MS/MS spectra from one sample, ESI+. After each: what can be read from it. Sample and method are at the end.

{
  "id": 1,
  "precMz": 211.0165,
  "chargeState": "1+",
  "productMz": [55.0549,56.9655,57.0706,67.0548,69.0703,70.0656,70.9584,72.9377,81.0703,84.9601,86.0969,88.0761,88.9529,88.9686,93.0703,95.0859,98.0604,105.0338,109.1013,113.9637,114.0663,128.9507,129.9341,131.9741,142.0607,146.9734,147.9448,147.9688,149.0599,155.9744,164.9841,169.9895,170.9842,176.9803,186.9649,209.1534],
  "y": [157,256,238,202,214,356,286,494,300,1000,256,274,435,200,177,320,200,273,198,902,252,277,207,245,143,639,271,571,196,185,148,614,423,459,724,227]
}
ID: Fragments with one fitting formula: 67.0548 C5H7+. It comes off at 370 s.

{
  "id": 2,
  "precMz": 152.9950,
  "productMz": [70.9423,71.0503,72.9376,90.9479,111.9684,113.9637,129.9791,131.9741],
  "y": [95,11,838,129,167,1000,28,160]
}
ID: Likely inorganic or metal-containing ion. Estimated probability 0.80. It comes off at 370 s.

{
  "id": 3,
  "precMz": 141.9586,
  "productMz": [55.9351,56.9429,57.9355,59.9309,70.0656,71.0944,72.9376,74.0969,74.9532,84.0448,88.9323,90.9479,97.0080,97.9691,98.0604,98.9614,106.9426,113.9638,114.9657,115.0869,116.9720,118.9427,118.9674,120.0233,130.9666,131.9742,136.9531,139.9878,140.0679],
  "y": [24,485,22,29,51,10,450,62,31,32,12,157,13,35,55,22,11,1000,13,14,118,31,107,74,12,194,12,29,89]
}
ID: Likely inorganic or metal-containing ion. Estimated probability 0.80. It comes off at 370 s.

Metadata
Mass spectrometer: Q Exactive Plus
This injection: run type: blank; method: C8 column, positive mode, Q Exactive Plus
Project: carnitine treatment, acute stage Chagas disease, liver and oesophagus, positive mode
